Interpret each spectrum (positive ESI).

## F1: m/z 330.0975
116.0706 3.4
120.0656 2.3
170.0811 4.3
183.1129 2.0
185.0920 5.7
197.0921 3.0
198.0762 4.9 [C9H12NO4+ (loss of C8H4O2)]
213.0871 2.0
227.1390 2.0
238.0862 11.0 [C15H12NO2+ (loss of C2H4O4)]
248.0705 2.7
266.0811 17.3 [C16H12NO3+ (loss of CH2O2 + H2O)]
284.0915 8.0 [C16H14NO4+ (loss of CH2O2)]
294.0760 52.6 [C17H12NO4+ (loss of 2 H2O)]
295.0795 6.1
312.0866 100.0 [C17H14NO5+ (loss of H2O)]
313.0899 11.2
330.0969 2.5 [precursor]
ID: Ion C17H16NO6+, likely [M+H]+ of C17H15NO6; structure open. RT 39 s.

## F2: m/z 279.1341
104.0529 6.0
116.0707 4.9 [C5H10NO2+ (loss of C9H9NO2)]
120.0656 8.2 [C4H10NO3+ (loss of C10H9NO)]
136.0758 6.1 [C8H10NO+ (loss of C6H9NO3)]
178.0723 9.3
182.0812 10.0 [C9H12NO3+ (loss of C5H7NO)]
218.0816 4.7 [C12H12NO3+ (loss of C2H7NO)]
233.0923 10.9 [C12H13N2O3+ (loss of C2H6O)]
233.1286 13.7 [C13H17N2O2+ (loss of CH2O2)]
234.0766 9.3 [C12H12NO4+ (loss of C2H7N)]
237.1207 4.8
238.0938 10.5
244.0605 15.9
252.0868 20.7
261.0874 14.4
261.1237 11.9 [C14H17N2O3+ (loss of H2O)]
262.0712 6.1
279.1340 100.0 [precursor]
ID: Ion formula C14H19N2O4+; adduct and structure open. Likely class: Carboxylic acids and derivatives. RT 44 s.

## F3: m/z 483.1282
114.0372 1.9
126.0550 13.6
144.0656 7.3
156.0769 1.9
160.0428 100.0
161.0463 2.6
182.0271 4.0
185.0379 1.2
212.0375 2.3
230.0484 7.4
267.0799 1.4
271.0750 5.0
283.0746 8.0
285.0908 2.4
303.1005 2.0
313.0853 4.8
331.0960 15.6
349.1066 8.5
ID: By mass alone: 144.0656 C6H10NO3+, 126.0550 C6H8NO2+. Candidate ion formulas, none certain: C17H27N2O12S+ (92% of fragment height). RT 45 s.

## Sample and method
Source: Mucilaginibacter sp. YR332
MS platform: Q Exactive
Study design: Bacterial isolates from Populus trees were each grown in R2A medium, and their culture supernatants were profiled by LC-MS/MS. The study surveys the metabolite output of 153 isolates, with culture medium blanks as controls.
Extract: methanol-water (1:1)
Strain: Mucilaginibacter sp. YR332
Method: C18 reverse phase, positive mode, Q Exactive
Medium: R2A
Material: culture supernatant
Study: Populus trees 153 microbial isolates
